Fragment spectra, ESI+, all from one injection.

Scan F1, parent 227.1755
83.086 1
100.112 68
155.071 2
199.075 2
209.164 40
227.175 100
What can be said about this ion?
Likely formula C12H22N2O2 ([M+H]+, ion C12H23N2O2+). Retention time: 922 s.
Annotated peaks: m/z 100.112 C6H14N+ | m/z 209.164 C12H21N2O+ (H2O lost) | m/z 227.175 C12H23N2O2+ precursor
Candidates for C12H22N2O2 [M+H]+, with the chance of each: 1,8-diazacyclotetradecane-2,7-dione, O=C1CCCCC(=O)NCCCCCCN1 (43%) | not listed (57%)

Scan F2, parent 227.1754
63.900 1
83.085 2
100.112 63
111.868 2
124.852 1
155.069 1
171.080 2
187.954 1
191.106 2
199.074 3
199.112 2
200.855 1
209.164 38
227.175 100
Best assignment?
Likely formula C12H22N2O2 ([M+H]+, ion C12H23N2O2+). Retention time: 909 s.
Annotated peaks: m/z 100.112 C6H14N+ | m/z 209.164 C12H21N2O+ (H2O lost) | m/z 227.175 C12H23N2O2+ precursor
Candidates for C12H22N2O2 [M+H]+, with the chance of each: 1,8-diazacyclotetradecane-2,7-dione, O=C1CCCCC(=O)NCCCCCCN1 (43%) | not listed (57%)

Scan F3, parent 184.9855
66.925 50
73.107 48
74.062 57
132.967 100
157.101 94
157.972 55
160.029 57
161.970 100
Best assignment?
Likely inorganic or metal-containing ion. This scan alone may not settle the call. Retention time: 925 s.

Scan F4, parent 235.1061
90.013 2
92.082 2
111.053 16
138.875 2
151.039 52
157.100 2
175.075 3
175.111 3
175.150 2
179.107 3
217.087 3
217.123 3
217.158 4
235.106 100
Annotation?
Likely formula C12H14N2O3 ([M+H]+, ion C12H15N2O3+). This scan alone may not settle the call. Retention time: 911 s.
Annotated peaks: m/z 151.039 C8H7O3+ (C4H8N2 lost) | m/z 175.075 C11H11O2+ (CH4N2O lost) | m/z 179.107 C11H15O2+ (CN2O lost) | m/z 235.106 C12H15N2O3+ precursor

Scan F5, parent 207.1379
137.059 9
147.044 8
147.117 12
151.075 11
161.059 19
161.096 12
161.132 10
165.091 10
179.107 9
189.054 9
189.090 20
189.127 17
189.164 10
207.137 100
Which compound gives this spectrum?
Ion formula C13H19O2+; adduct and structure open. Retention time: 905 s.
Annotated peaks: m/z 137.059 C8H9O2+ (C5H10 lost) | m/z 147.117 C11H15+ (C2H4O2 lost) | m/z 151.075 C9H11O2+ (C4H8 lost) | m/z 161.096 C11H13O+ (C2H6O lost) | m/z 161.132 C12H17+ (CH2O2 lost) | m/z 165.091 C10H13O2+ (C3H6 lost) | m/z 179.107 C11H15O2+ (C2H4 lost) | m/z 189.127 C13H17O+ (H2O lost) | m/z 207.137 C13H19O2+ precursor
Candidates for C13H18O2 [M+H]+, with the chance of each: 1-Phenylpropyl butyrate, CCCC(=O)OC(CC)c1ccccc1 (10%) | C=CCC1C(=O)CC2(C)CC(=O)CC12C (6%) | not listed (84%)

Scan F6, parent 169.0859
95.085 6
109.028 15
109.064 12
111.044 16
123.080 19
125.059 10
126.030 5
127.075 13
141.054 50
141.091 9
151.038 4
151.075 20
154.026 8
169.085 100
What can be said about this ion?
Likely formula C9H12O3 ([M+H]+, ion C9H13O3+). Retention time: 901 s.
Annotated peaks: m/z 95.085 C7H11+ (C2H2O3 lost) | m/z 109.028 C6H5O2+ (C3H8O lost) | m/z 109.064 C7H9O+ (C2H4O2 lost) | m/z 111.044 C6H7O2+ (C3H6O lost) | m/z 123.080 C8H11O+ (CH2O2 lost) | m/z 125.059 C7H9O2+ (C2H4O lost) | m/z 126.030 C6H6O3+• | m/z 127.075 C7H11O2+ (C2H2O lost) | m/z 141.054 C7H9O3+ (C2H4 lost) | m/z 141.091 C8H13O2+ (CO lost) | m/z 151.075 C9H11O2+ (H2O lost) | m/z 169.085 C9H13O3+ precursor
Candidates for C9H12O3 [M+H]+, with the chance of each: 3-methyl-2-(3-oxobutyl)-2H-furan-5-one, CC(=O)CCC1OC(=O)C=C1C (11%) | 3,5-dimethyl-5-(2-oxopropyl)furan-2-one, CC(=O)CC1(C)C=C(C)C(=O)O1 (4%) | 8-oxaspiro[4.5]decane-7,9-dione, O=C1CC2(CCCC2)CC(=O)O1 (3%) | not listed (82%)

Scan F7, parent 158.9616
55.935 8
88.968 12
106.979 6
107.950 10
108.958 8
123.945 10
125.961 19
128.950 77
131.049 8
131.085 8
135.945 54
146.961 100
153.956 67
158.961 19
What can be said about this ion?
Likely inorganic or metal-containing ion. Retention time: 913 s.

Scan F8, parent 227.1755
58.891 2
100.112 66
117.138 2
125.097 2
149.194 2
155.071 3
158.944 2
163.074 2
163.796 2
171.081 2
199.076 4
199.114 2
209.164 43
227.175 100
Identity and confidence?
Likely formula C12H22N2O2 ([M+H]+, ion C12H23N2O2+). Retention time: 908 s.
Annotated peaks: m/z 100.112 C6H14N+ | m/z 209.164 C12H21N2O+ (H2O lost) | m/z 227.175 C12H23N2O2+ precursor
Candidates for C12H22N2O2 [M+H]+, with the chance of each: 1,8-diazacyclotetradecane-2,7-dione, O=C1CCCCC(=O)NCCCCCCN1 (43%) | not listed (57%)

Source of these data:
Source given for the study: environmental samples
MS platform: LTQ Orbitrap Elite
Method: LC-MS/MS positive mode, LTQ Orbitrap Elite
Material: aerosol
Setting: coastal air
Latitude and longitude as deposited: 32.63 N, 117.14 W
Data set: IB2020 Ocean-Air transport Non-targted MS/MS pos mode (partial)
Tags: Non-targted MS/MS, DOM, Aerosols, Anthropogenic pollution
